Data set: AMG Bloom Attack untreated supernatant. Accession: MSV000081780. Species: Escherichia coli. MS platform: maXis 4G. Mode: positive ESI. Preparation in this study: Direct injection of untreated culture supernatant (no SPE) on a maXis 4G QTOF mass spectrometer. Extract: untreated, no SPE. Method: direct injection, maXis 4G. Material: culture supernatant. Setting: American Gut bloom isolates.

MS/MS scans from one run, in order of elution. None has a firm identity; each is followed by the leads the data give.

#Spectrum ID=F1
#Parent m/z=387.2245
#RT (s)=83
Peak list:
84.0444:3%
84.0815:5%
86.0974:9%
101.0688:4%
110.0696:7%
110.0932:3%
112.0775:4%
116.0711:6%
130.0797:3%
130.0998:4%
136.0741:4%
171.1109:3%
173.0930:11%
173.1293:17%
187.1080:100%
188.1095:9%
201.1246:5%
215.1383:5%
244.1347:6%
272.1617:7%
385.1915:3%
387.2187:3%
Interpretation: Candidate ion formulas, none certain: C17H31N4O6+ 0.50. Top candidate: [M+H]+ of C17H30N4O6. Under C17H31N4O6+: main product ions: 272.1617 C12H22N3O4+, 244.1347 C15H18NO2+, 215.1383 C10H19N2O3+, 201.1246 C9H17N2O3+, 187.1080 C8H15N2O3+, 173.1293 C8H17N2O2+, 173.0930 C7H13N2O3+, 116.0711 C5H10NO2+, 86.0974 C5H12N+, 84.0815 C5H10N+.

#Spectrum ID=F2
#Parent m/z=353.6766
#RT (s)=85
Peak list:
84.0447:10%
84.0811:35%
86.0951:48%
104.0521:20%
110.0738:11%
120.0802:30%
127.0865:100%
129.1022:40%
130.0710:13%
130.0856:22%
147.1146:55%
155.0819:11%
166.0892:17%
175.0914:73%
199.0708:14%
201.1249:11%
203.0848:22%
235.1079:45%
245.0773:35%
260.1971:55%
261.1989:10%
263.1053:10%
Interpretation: Small ions: 120.0802 C8H10N+, 84.0811 C5H10N+, 84.0447 C4H6NO+. Commonly read as 120.0802 (phenylalanine immonium), 84.0811 (lysine or pipecolate immonium), though other structures fit.

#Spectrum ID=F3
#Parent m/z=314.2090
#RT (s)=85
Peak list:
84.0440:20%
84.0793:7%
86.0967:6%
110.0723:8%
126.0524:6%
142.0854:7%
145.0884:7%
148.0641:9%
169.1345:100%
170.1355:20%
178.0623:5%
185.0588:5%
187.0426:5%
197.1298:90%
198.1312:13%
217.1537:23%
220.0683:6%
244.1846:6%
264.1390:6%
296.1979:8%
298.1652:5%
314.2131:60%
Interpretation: Candidate ion formulas, none certain: C15H28N3O4+ 0.76. Top candidate: [M+H]+ of C15H27N3O4. Under C15H28N3O4+: fragments: 296.1979 C15H26N3O3+, 217.1537 C10H21N2O3+, 197.1298 C10H17N2O2+, 169.1345 C9H17N2O+, 110.0723 C5H8N3+, 86.0967 C5H12N+, 84.0440 C4H6NO+.

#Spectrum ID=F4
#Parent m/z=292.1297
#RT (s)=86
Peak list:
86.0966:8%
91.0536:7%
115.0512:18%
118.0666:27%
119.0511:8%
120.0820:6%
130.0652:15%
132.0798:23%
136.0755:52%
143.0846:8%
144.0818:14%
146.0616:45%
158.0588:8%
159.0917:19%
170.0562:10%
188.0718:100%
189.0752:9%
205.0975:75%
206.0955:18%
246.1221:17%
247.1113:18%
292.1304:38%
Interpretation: [M+H]+ of C14H17N3O4; probably NC(CO)C(=O)NC(Cc1c[nH]c2ccccc12)C(=O)O or a near isomer. Likely class: Carboxylic acids and derivatives. (p = 0.73).
Ranked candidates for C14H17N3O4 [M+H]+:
NC(CO)C(=O)NC(Cc1c[nH]c2ccccc12)C(=O)O, p=73%
NC(COC(=O)C(N)Cc1c[nH]c2ccccc12)C(=O)O, p=4%
other, p=23%
Assigned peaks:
86.0966 C5H12N+
91.0536 C7H7+
115.0512 C4H7N2O2+
120.0820 C8H10N+
130.0652 C9H8N+
136.0755 C8H10NO+
144.0818 C10H10N+
159.0917 C10H11N2+
170.0562 C6H8N3O3+
188.0718 C11H10NO2+
205.0975 C11H13N2O2+ (C3H5NO2 lost)
206.0955 C12H14O3+•
292.1304 C14H18N3O4+ precursor

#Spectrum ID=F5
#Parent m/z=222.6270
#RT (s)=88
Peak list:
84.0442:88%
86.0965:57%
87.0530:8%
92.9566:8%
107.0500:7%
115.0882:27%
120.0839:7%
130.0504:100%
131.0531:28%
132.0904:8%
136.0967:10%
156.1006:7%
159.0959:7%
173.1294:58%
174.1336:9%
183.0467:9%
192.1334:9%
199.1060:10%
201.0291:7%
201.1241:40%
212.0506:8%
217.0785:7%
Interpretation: Unknown.

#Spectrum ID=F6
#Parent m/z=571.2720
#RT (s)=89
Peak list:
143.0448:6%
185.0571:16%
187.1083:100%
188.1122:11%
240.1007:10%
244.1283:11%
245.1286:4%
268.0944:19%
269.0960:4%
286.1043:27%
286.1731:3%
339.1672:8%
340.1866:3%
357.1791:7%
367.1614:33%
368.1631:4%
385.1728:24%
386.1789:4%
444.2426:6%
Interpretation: Ion C24H39N6O10+, likely [M+H]+ of C24H38N6O10; structure open. (p = 0.80).
Assigned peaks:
143.0448 C5H7N2O3+
187.1083 C8H15N2O3+
286.1043 C11H16N3O6+
385.1728 C16H25N4O7+

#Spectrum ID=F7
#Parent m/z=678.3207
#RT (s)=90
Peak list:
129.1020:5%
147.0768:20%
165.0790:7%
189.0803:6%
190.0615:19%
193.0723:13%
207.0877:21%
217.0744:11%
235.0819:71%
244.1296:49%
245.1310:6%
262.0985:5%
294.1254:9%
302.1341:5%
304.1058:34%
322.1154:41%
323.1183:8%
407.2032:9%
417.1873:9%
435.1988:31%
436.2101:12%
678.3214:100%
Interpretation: Ion C29H44N9O10+, likely [M+H]+ of C29H43N9O10; structure open. (p = 0.72).
Assigned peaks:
129.1020 C6H13N2O+
147.0768 C5H11N2O3+
165.0790 C9H11NO2+•
190.0615 C9H8N3O2+
193.0723 C8H9N4O2+
217.0744 C12H11NO3+•
678.3214 C29H44N9O10+ precursor

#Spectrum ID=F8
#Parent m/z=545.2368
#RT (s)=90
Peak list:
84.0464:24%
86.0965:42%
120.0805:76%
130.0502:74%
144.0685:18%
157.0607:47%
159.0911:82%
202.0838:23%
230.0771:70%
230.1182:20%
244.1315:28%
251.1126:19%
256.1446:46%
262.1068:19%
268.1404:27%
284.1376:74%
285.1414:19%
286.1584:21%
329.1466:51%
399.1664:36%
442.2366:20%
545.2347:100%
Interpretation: Ion formula probably C25H33N6O8+. (p = 0.59).
Assigned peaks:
86.0965 C5H12N+
120.0805 C8H10N+
130.0502 C5H8NO3+
144.0685 C9H8N2+•
157.0607 C6H9N2O3+
159.0911 C10H11N2+
230.0771 C8H12N3O5+
230.1182 C14H16NO2+
251.1126 C10H19O7+
256.1446 C15H18N3O+
262.1068 C14H16NO4+
286.1584 C21H20N+
329.1466 C13H21N4O6+
399.1664 C20H23N4O5+
442.2366 C24H32N3O5+
545.2347 C25H33N6O8+ precursor

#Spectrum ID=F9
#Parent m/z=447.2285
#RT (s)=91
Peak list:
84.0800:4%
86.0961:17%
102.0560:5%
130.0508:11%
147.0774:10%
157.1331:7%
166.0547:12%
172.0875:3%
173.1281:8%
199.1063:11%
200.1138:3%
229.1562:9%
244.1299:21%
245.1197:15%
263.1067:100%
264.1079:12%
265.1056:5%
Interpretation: Ion formula probably C19H35N4O6S+. (p = 0.63).
Assigned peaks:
86.0961 C5H12N+
102.0560 C4H8NO2+
130.0508 C5H8NO3+
147.0774 C5H11N2O3+
157.1331 C8H17N2O+
173.1281 C8H17N2O2+
229.1562 C11H21N2O3+
244.1299 C10H18N3O4+
263.1067 C10H19N2O4S+

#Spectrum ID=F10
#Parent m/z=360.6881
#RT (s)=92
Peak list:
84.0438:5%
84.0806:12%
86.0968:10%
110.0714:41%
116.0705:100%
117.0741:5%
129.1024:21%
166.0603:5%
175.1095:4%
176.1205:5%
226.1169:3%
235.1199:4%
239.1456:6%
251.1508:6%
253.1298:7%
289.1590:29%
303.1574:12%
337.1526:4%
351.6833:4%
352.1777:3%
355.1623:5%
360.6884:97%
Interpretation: Small ions: 116.0705 C5H10NO2+, 86.0968 C5H12N+, 84.0806 C5H10N+.

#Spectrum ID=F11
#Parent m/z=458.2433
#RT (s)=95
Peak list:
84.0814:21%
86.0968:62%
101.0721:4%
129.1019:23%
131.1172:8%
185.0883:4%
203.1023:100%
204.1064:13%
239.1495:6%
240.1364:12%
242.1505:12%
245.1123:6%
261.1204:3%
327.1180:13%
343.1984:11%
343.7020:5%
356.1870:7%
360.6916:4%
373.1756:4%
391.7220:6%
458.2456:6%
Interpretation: Small ions: 86.0968 C5H12N+, 84.0814 C5H10N+. Commonly read as 86.0968 (leucine or isoleucine immonium), 84.0814 (lysine or pipecolate immonium), though other structures fit.

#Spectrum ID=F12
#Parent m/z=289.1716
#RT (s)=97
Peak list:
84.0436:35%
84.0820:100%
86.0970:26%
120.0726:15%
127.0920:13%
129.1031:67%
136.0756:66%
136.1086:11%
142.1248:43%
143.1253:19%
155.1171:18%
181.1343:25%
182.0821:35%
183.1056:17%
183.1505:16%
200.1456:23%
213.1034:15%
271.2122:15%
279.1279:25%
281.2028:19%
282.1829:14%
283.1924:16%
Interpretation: Small ions: 129.1031 C6H13N2O+, 86.0970 C5H12N+, 84.0820 C5H10N+. Commonly read as 86.0970 (leucine or isoleucine immonium), 84.0820 (lysine or pipecolate immonium), though other structures fit.

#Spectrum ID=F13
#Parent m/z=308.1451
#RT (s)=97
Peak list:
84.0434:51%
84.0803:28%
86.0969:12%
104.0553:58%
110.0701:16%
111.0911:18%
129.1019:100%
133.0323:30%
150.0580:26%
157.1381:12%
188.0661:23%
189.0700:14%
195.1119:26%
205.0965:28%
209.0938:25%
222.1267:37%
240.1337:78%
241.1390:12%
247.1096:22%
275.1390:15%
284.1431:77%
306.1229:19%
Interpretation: Small ions: 111.0911 C6H11N2+, 86.0969 C5H12N+, 84.0803 C5H10N+. Commonly read as 84.0803 (lysine or pipecolate immonium), though other structures fit.

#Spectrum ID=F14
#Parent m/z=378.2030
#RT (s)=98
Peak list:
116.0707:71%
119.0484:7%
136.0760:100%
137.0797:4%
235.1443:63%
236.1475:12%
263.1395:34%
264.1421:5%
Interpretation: [M+H]+ of C19H27N3O5; probably Tyr-Val-Pro, CC(C)C(NC(=O)C(N)Cc1ccc(O)cc1)C(=O)N1CCCC1C(=O)O or a near isomer. Likely class: Carboxylic acids and derivatives. (p = 0.78).
Ranked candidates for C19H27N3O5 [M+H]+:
Tyr-Val-Pro, CC(C)C(NC(=O)C(N)Cc1ccc(O)cc1)C(=O)N1CCCC1C(=O)O, p=78%
other, p=22%
Assigned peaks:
116.0707 C5H10NO2+
136.0760 C8H10NO+
235.1443 C13H19N2O2+
263.1395 C14H19N2O3+

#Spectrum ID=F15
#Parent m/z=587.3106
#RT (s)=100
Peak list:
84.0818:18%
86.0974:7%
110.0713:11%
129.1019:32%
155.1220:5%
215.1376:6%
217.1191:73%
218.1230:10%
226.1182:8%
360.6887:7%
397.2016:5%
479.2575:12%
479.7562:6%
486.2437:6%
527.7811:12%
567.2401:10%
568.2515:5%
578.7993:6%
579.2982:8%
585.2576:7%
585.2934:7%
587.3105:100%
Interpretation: Small ions: 86.0974 C5H12N+, 84.0818 C5H10N+. Commonly read as 84.0818 (lysine or pipecolate immonium), though other structures fit.

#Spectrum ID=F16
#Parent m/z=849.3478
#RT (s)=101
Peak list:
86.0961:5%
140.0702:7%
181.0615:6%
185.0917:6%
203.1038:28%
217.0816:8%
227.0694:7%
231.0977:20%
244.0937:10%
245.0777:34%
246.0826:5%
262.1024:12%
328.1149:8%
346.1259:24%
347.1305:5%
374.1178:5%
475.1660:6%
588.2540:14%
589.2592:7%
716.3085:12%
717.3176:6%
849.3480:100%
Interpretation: Ion C33H53N8O18+, likely [M+H]+ of C33H52N8O18; structure open. Likely class: Carboxylic acids and derivatives. (p = 0.81).
Assigned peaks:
86.0961 C5H12N+
140.0702 C7H10NO2+
181.0615 C8H9N2O3+
185.0917 C8H13N2O3+
217.0816 C8H13N2O5+
231.0977 C9H15N2O5+
849.3480 C33H53N8O18+ precursor

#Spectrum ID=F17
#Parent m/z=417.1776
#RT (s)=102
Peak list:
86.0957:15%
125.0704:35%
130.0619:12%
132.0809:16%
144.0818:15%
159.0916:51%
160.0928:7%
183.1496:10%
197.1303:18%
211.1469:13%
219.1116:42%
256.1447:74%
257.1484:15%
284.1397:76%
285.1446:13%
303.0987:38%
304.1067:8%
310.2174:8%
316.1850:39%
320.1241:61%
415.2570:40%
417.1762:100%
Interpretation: [M+H]+ of C20H24N4O6; probably O=C(O)CC(NC(=O)C(Cc1c[nH]c2ccccc12)NC(=O)C1CCCN1)C(=O)O or a near isomer. (p = 0.78).
Ranked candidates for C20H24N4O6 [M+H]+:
O=C(O)CC(NC(=O)C(Cc1c[nH]c2ccccc12)NC(=O)C1CCCN1)C(=O)O, p=78%
other, p=22%
Assigned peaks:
86.0957 C5H12N+
125.0704 C6H9N2O+
130.0619 C4H8N3O2+
132.0809 C9H10N+
144.0818 C10H10N+
159.0916 C10H11N2+
183.1496 C10H19N2O+
256.1447 C15H18N3O+
284.1397 C16H18N3O2+
303.0987 C15H15N2O5+
320.1241 C15H18N3O5+ (C5H7NO lost)
417.1762 C20H25N4O6+ precursor

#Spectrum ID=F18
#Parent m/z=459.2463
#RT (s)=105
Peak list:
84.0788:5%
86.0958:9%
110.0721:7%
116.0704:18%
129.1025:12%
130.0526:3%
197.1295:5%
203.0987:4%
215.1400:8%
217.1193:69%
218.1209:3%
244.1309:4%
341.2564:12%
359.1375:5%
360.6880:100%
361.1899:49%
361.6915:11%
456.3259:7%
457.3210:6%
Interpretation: Ion C20H35N4O8+, likely [M+H]+ of C20H34N4O8; structure open. (p = 0.78).
Ranked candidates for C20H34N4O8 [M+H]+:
CCC(C)C(NC(=O)C(N)CCC(=O)O)C(=O)N1CCCC1C(=O)NC(C(=O)O)C(C)O (in silico), p=9%
CC(C)CC(NC(=O)C(N)CCC(=O)O)C(=O)N1CCCC1C(=O)NC(C(=O)O)C(C)O (in silico), p=3%
other, p=88%
Assigned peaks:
86.0958 C5H12N+
110.0721 C5H8N3+
116.0704 C5H10NO2+
129.1025 C6H13N2O+
197.1295 C10H17N2O2+
215.1400 C10H19N2O3+
217.1193 C9H17N2O4+
341.2564 C17H33N4O3+
361.1899 C18H25N4O4+ (C2H10O4 lost)

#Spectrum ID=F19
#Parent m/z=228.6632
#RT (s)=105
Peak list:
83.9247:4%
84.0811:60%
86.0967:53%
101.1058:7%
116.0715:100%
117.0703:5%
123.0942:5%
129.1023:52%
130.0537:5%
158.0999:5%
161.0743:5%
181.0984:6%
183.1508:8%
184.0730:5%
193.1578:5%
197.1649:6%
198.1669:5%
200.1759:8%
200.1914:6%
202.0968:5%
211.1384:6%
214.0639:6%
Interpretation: Unknown.

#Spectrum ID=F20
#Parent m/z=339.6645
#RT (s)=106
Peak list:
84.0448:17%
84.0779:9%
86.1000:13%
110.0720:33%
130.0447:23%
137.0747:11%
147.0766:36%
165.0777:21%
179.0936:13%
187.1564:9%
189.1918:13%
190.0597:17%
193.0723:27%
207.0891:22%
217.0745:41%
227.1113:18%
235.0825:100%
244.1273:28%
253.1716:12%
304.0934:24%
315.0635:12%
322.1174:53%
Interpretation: Small ions: 84.0448 C4H6NO+. Commonly read as 84.0448 (glutamate or glutamine fragment), though other structures fit.

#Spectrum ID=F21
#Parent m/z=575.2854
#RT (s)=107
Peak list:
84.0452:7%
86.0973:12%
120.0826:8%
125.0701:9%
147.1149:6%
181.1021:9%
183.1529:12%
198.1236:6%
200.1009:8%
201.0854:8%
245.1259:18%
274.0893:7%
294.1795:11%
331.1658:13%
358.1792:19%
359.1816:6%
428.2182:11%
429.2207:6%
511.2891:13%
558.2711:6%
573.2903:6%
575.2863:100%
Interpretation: [M+H]+ of C27H38N6O8; a weak lead is NC(=O)CCC(NC(=O)C1CCCN1C(=O)C1CCCN1C(=O)C(N)Cc1ccccc1)C(=O)NC(CO)C(=O)O or something close to it. Likely class: Polypeptides. This scan alone may not settle the call. (p = 0.69).
Ranked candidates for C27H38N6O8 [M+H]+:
NC(=O)CCC(NC(=O)C1CCCN1C(=O)C1CCCN1C(=O)C(N)Cc1ccccc1)C(=O)NC(CO)C(=O)O, p=69%
other, p=31%
Assigned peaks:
84.0452 C4H6NO+
86.0973 C5H12N+
181.1021 C14H13+
198.1236 C9H16N3O2+
200.1009 C6H12N6O2+•
201.0854 C6H11N5O3+•
331.1658 C18H23N2O4+
358.1792 C24H24NO2+
428.2182 C23H30N3O5+
429.2207 C18H31N5O7+•
575.2863 C27H39N6O8+ precursor

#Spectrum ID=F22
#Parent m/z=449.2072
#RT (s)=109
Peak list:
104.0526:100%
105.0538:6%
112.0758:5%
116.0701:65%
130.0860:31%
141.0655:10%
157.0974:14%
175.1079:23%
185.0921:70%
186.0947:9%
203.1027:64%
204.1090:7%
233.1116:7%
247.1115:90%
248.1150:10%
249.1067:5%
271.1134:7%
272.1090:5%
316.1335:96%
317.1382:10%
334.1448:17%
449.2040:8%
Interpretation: [M+H]+ of C18H32N4O7S; probably CSCCC(NC(=O)C(NC(=O)C(N)C(C)O)C(C)O)C(=O)N1CCCC1C(=O)O or a near isomer. Likely class: Carboxylic acids and derivatives. (p = 0.78).
Ranked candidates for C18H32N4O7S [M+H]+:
CSCCC(NC(=O)C(NC(=O)C(N)C(C)O)C(C)O)C(=O)N1CCCC1C(=O)O, p=78%
other, p=22%
Assigned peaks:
104.0526 C4H10NS+
112.0758 C6H10NO+
116.0701 C5H10NO2+
130.0860 C6H12NO2+
141.0655 C6H9N2O2+
157.0974 C7H13N2O2+
175.1079 C7H15N2O3+
185.0921 C8H13N2O3+
203.1027 C8H15N2O4+
233.1116 C13H17N2S+
247.1115 C10H19N2O3S+
316.1335 C13H22N3O4S+
334.1448 C13H24N3O5S+
449.2040 C18H33N4O7S+ precursor
